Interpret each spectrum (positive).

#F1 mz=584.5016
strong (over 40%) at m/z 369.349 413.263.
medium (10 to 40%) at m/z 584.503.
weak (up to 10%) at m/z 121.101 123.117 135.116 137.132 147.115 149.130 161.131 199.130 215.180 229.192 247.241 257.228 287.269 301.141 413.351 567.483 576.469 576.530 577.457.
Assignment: Best ion formula, uncertain: C38H66NO3+. Retention time: 8.3 min.
Assigned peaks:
  m/z 135.116 C10H15+
  m/z 147.115 C11H15+
  m/z 369.349 C27H45+
  m/z 584.503 C38H66NO3+ (precursor)

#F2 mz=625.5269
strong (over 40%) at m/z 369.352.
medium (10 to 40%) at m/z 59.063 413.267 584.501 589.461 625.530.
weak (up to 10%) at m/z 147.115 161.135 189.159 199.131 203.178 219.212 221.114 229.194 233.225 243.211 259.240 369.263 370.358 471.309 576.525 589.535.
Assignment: Best ion formula, uncertain: C40H69N2O3+. This ion alone may not settle the call. Retention time: 8.3 min.
Assigned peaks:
  m/z 147.115 C11H15+
  m/z 369.352 C27H45+
  m/z 584.501 C38H66NO3+
  m/z 625.530 C40H69N2O3+ (precursor)

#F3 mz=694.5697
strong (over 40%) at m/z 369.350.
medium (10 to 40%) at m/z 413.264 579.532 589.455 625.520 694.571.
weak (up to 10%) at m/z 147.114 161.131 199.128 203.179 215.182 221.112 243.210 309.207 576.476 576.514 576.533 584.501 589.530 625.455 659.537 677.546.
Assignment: Likely formula C45H72O4 ([M+NH4]+, ion C45H76NO4+). Retention time: 8.3 min.
Assigned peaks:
  m/z 161.131 C12H17+
  m/z 369.350 C27H45+
  m/z 579.532 C37H71O4+
  m/z 584.501 C38H66NO3+
  m/z 625.520 C41H69O4+
  m/z 677.546 C45H73O4+
  m/z 694.571 C45H76NO4+ (precursor)

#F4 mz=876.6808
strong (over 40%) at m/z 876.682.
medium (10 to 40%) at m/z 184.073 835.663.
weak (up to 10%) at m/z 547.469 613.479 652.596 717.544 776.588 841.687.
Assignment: Best ion formula, uncertain: C52H95NO7P+. Retention time: 8.3 min.

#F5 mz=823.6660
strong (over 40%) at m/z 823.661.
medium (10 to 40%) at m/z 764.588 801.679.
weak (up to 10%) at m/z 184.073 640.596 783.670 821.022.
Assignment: Best ion formula, uncertain: C46H93N2NaO6P+. Retention time: 8.3 min.
Assigned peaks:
  m/z 764.588 C43H84NNaO6P+
  m/z 823.661 C46H93N2NaO6P+ (precursor)

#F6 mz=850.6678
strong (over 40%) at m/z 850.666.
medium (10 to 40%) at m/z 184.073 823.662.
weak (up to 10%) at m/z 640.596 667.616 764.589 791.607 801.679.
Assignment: Likely the lipid PC O-42:5 (C50H92NO7P, [M+H]+). Retention time: 8.3 min.
Assigned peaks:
  m/z 184.073 C5H15NO4P+
  m/z 764.589 C45H83NO6P+
  m/z 823.662 C49H92O7P+
  m/z 850.666 C50H93NO7P+ (precursor)

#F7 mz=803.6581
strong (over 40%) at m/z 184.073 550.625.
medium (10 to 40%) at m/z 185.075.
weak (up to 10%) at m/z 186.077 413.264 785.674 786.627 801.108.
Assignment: Best ion formula, uncertain: C45H92N2O7P+. Retention time: 8.4 min.
Assigned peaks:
  m/z 184.073 C5H15NO4P+
  m/z 550.625 C38H80N+

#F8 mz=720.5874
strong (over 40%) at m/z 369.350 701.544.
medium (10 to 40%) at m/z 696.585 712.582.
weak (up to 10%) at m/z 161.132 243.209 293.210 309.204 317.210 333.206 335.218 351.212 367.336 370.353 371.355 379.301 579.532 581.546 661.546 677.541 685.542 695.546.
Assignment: Best ion formula, uncertain: C40H83NO7P+. Retention time: 8.4 min.
Assigned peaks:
  m/z 309.204 C18H29O4+
  m/z 369.350 C27H45+

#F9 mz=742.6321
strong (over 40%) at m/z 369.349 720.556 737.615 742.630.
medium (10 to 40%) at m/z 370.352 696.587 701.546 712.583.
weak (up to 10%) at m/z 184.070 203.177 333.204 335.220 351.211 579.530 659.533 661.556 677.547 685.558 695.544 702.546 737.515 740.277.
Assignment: Best ion formula, uncertain: C47H84NO5+. A better scan would help confirm this. Much of the strong signal is not assigned to this ion. Retention time: 8.4 min.

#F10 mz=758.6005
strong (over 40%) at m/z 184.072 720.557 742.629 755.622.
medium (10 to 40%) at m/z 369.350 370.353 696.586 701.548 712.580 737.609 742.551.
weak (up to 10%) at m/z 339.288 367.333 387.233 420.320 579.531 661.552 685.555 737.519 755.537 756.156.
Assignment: Best ion formula, uncertain: C43H85NO7P+. Retention time: 8.4 min.

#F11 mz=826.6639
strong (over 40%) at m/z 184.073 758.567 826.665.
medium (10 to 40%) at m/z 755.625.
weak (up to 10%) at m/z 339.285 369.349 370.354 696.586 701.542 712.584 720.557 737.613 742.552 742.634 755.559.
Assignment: Best ion formula, uncertain: C48H93NO7P+. Retention time: 8.4 min.

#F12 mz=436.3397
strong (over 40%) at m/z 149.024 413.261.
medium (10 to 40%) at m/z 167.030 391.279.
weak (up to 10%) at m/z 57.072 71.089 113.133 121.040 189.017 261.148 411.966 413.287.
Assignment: Ion formula C26H46NO4+; adduct and structure open. A better scan would help confirm this. Much of the strong signal is not assigned to this ion. Retention time: 8.4 min.

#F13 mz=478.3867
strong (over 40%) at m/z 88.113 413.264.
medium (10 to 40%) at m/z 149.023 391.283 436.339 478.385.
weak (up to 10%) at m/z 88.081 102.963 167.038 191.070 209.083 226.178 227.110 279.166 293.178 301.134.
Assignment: Ion formula C29H52NO4+; adduct and structure open. A better scan would help confirm this. Retention time: 8.4 min.
Assigned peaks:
  m/z 88.113 C5H14N+
  m/z 149.023 C8H5O3+
  m/z 391.283 C24H39O4+
  m/z 436.339 C26H46NO4+
  m/z 478.385 C29H52NO4+ (precursor)

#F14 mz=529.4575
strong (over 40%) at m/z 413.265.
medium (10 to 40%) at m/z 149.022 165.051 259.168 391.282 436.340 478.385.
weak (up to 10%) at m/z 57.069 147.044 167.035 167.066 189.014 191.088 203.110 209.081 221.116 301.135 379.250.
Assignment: Best ion formula, uncertain: C35H61O3+. A better scan would help confirm this. Much of the strong signal is not assigned to this ion. Retention time: 8.4 min.

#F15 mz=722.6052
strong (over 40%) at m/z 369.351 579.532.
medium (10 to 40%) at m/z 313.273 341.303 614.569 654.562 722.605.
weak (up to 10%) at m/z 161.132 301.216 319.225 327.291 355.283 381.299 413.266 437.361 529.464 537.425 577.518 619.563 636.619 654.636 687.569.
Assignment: Likely formula C47H76O4 ([M+NH4]+, ion C47H80NO4+). Likely class: Steroids and steroid derivatives. A better scan would help confirm this. Retention time: 8.4 min.
Assigned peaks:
  m/z 313.273 C19H37O3+
  m/z 319.225 C20H31O3+
  m/z 341.303 C21H41O3+
  m/z 355.283 C21H39O4+
  m/z 369.351 C27H45+
  m/z 413.266 C26H37O4+
  m/z 437.361 C27H49O4+
  m/z 579.532 C37H71O4+
  m/z 619.563 C40H75O4+
  m/z 654.562 C46H72NO+
  m/z 687.569 C47H75O3+
  m/z 722.605 C47H80NO4+ (precursor)

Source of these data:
Species: Homo sapiens
Study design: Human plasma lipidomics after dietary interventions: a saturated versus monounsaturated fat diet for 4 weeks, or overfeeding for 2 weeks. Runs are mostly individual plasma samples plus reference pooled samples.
Sample metadata: material: plasma
Dataset: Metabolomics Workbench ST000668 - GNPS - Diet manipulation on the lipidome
Keywords: Metabolomics Workbench, ST000668, MS analysis
